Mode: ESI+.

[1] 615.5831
mz:615.5798 int:100 [C38H76N2NaO2+ (precursor)], mz:87.0441 int:40 [C4H7O2+], mz:59.0496 int:8 [C3H7O+], mz:88.0476 int:2, mz:224.0294 int:2, mz:57.0340 int:2 [C3H5O+]
mz:226.9520 int:2, mz:64.9779 int:2, mz:90.9768 int:2, mz:139.1190 int:1, mz:158.9642 int:1, mz:243.9413 int:1
mz:117.0903 int:1, mz:133.9405 int:1, mz:107.9675 int:1, mz:562.2678 int:1, mz:89.0601 int:1, mz:98.9236 int:1
mz:169.1209 int:1, mz:53.0057 int:1
Assignment: Tentatively CCCCCCCCCCCCCCCCCC(=O)NCCNC(=O)CCCCCCCCCCCCCCCCC or a related isomer (C38H76N2O2, [M+Na]+). This ion alone may not settle the call. Confidence 0.68. Elutes at 437 s.

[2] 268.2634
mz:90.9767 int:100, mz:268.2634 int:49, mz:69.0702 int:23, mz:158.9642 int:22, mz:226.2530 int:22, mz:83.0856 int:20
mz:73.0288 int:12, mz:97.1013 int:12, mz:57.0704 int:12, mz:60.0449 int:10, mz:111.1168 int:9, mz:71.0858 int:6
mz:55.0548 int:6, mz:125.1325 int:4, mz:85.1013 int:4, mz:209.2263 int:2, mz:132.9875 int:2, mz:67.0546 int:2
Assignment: Ion formula probably C17H34NO+. Elutes at 431 s.

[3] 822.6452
mz:59.0496 int:100 [C3H7O+], mz:822.6411 int:100 [C46H89NNaO9+ (precursor)], mz:57.0340 int:37 [C3H5O+], mz:87.0441 int:26 [C4H7O2+], mz:117.0908 int:14 [C6H13O2+], mz:175.1327 int:12 [C9H19O3+]
mz:99.0802 int:8 [C6H11O+], mz:519.9032 int:7, mz:484.3233 int:7 [C24H47NNaO7+], mz:84.0858 int:7, mz:345.9891 int:6, mz:582.4202 int:6
Assignment: Tentatively the lipid HexCer 40:1;O3 (C46H89NO9, [M+Na]+). This ion alone may not settle the call. Confidence 0.52. Elutes at 438 s.

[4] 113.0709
mz:83.0605 int:100 [C4H7N2+ (loss of CH2O)], mz:113.0710 int:29 [C5H9N2O+ (precursor)], mz:71.0607 int:12 [C3H7N2+ (loss of C2H2O)], mz:54.0344 int:12 [C3H4N+ (loss of C2H5NO)], mz:72.0811 int:10, mz:69.0451 int:9 [C3H5N2+ (loss of C2H4O)]
mz:70.0655 int:7 [C4H8N+ (loss of HNCO)], mz:86.0714 int:7, mz:95.0604 int:5 [C5H7N2+ (loss of H2O)], mz:96.0808 int:5, mz:104.0818 int:4, mz:70.0529 int:3
mz:58.0656 int:2, mz:72.0447 int:2, mz:60.0449 int:2
Assignment: Likely formula C5H8N2O ([M+H]+, ion C5H9N2O+). Confidence 0.77. Elutes at 433 s.

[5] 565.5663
mz:282.2786 int:100 [C18H36NO+], mz:310.3095 int:96 [C20H40NO+], mz:281.2947 int:29 [C18H37N2+], mz:309.3257 int:29 [C20H41N2+], mz:327.3368 int:21 [C20H43N2O+], mz:299.3049 int:20 [C18H39N2O+]
mz:565.5670 int:10 [C36H73N2O2+ (precursor)], mz:283.2819 int:7, mz:311.3131 int:6
Assignment: [M+H]+ of C36H72N2O2; probably N-[2-(hexadecanoylamino)ethyl]octadecanamide, CCCCCCCCCCCCCCCCCC(=O)NCCNC(=O)CCCCCCCCCCCCCCC or a near isomer. Likely class: Fatty Acyls. Confidence 0.73. Elutes at 436 s.
Structure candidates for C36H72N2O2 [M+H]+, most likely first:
73% N-[2-(hexadecanoylamino)ethyl]octadecanamide, CCCCCCCCCCCCCCCCCC(=O)NCCNC(=O)CCCCCCCCCCCCCCC
27% not listed

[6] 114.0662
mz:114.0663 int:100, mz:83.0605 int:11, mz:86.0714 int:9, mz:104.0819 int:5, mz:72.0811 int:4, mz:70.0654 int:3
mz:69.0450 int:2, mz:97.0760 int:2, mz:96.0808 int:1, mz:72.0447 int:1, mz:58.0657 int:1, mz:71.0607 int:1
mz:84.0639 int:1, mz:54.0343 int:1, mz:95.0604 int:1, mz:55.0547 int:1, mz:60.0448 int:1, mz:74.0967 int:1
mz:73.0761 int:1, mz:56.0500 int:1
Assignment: Likely formula C4H7N3O ([M+H]+, ion C4H8N3O+). Elutes at 445 s.

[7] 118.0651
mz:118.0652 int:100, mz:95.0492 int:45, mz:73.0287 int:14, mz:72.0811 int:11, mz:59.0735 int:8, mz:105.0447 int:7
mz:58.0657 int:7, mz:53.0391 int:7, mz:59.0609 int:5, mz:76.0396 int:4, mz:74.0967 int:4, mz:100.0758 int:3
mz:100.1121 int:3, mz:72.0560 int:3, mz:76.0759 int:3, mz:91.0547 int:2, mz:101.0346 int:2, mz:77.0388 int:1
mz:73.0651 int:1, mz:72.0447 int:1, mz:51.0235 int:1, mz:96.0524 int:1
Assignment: Composition C8H8N+; not identified further. Elutes at 434 s.

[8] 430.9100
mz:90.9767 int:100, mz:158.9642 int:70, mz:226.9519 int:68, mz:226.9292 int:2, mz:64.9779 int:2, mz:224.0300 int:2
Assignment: Reads as inorganic or metal-containing ion. Confidence 0.80. Elutes at 438 s.

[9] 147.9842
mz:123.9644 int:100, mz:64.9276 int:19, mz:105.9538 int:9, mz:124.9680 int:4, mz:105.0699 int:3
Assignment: Reads as inorganic or metal-containing ion. Confidence 0.80. Elutes at 434 s.

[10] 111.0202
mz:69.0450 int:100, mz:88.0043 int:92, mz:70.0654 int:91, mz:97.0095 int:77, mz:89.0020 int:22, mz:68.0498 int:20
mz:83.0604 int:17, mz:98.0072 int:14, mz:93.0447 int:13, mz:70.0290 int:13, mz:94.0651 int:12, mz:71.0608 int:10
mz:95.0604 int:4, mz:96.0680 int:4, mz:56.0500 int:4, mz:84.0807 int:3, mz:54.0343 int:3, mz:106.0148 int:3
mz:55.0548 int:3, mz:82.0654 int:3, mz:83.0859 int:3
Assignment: Not annotated. Elutes at 447 s.

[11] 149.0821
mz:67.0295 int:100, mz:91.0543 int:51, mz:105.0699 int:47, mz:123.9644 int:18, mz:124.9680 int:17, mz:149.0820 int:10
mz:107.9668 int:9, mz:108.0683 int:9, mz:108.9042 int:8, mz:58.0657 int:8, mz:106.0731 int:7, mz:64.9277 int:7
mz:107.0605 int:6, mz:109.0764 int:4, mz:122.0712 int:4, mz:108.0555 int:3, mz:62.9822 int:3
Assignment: Likely formula C7H8N4 ([M+H]+, ion C7H9N4+). Elutes at 441 s.

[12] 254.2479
mz:254.2478 int:100 [C16H32NO+ (precursor)], mz:212.2371 int:36 [C14H30N+ (loss of C2H2O)], mz:69.0702 int:33 [C5H9+], mz:83.0857 int:27 [C6H11+], mz:60.0448 int:21 [C2H6NO+], mz:97.1011 int:16 [C7H13+]
mz:111.1168 int:13 [C8H15+], mz:57.0703 int:12 [C4H9+], mz:118.9712 int:11, mz:87.0440 int:10, mz:55.0547 int:8 [C4H7+], mz:71.0857 int:5 [C5H11+]
mz:85.1012 int:4 [C6H13+], mz:125.1323 int:4 [C9H17+], mz:64.9778 int:3, mz:195.2098 int:3, mz:81.0702 int:3 [C6H9+], mz:95.0855 int:2 [C7H11+]
mz:213.0122 int:2, mz:209.1551 int:2, mz:72.0811 int:2 [C4H10N+], mz:214.0883 int:2, mz:124.0559 int:2, mz:195.1718 int:2
mz:158.1417 int:2, mz:221.1149 int:2, mz:75.0827 int:1
Assignment: Likely formula C16H31NO ([M+H]+, ion C16H32NO+). Confidence 0.80. Elutes at 446 s.

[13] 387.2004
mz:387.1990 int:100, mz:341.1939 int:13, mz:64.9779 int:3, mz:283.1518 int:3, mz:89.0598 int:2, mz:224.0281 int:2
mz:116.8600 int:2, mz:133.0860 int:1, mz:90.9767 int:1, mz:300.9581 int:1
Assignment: Fragments with one fitting formula: 133.0860 C6H13O3+, 89.0598 C4H9O2+. Often a marker: 89.0598 (polyethylene glycol unit); isomers are possible. Elutes at 451 s.

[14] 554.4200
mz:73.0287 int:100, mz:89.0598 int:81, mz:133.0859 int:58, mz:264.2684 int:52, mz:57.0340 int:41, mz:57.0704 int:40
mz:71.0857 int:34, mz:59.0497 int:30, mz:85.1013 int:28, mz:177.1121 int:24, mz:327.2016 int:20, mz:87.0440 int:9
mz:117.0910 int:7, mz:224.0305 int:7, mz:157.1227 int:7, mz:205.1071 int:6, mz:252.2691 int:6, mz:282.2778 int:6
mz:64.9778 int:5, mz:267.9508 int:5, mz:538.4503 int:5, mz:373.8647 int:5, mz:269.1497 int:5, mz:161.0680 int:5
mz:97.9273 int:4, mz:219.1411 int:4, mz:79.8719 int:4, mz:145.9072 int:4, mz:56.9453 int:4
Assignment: Fragments with one fitting formula: 157.1227 C9H17O2+, 117.0910 C6H13O2+, 89.0598 C4H9O2+, 87.0440 C4H7O2+, 85.1013 C6H13+, 73.0287 C3H5O2+, 71.0857 C5H11+, 59.0497 C3H7O+, 57.0704 C4H9+, 57.0340 C3H5O+. Often a marker: 89.0598 (polyethylene glycol unit); isomers are possible. Elutes at 435 s.

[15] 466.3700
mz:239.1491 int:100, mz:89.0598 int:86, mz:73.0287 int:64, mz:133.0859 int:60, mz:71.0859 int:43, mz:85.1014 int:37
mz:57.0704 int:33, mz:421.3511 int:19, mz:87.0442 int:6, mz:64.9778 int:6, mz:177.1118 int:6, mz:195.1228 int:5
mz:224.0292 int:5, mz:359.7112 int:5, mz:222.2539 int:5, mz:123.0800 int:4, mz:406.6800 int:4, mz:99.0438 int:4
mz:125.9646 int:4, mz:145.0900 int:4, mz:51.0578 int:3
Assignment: Fragments with one fitting formula: 89.0598 C4H9O2+, 87.0442 C4H7O2+, 85.1014 C6H13+, 73.0287 C3H5O2+, 71.0859 C5H11+, 57.0704 C4H9+. Often a marker: 89.0598 (polyethylene glycol unit); isomers are possible. Elutes at 436 s.

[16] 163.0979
mz:105.0336 int:100, mz:122.0714 int:43 [C6H8N3+ (loss of C2H3N)], mz:163.0980 int:33 [C8H11N4+ (precursor)], mz:54.0344 int:28 [C3H4N+], mz:81.0449 int:20 [C4H5N2+ (loss of C4H6N2)], mz:136.0870 int:17 [C7H10N3+ (loss of HCN)]
mz:106.0368 int:15, mz:82.0527 int:15, mz:123.0792 int:11 [C6H9N3+•], mz:140.0819 int:8, mz:121.0641 int:6, mz:134.0602 int:4
mz:95.0605 int:4, mz:97.0761 int:3, mz:118.0652 int:2, mz:98.0714 int:2, mz:95.0492 int:2, mz:80.0371 int:2
mz:122.0966 int:2
Assignment: Composition C8H11N4+; not identified further. Confidence 0.97. Elutes at 450 s.

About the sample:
Organism or sample type: Homo sapiens
Mass spectrometer: Q Exactive
Study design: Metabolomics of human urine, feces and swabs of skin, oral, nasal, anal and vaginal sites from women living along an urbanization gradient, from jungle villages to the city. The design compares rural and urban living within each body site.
Run details: extract: methanol; method: C18 positive ESI, Q Exactive; material: urine; clinical group: healthy
Project: Amerindians UrbanizationGradient
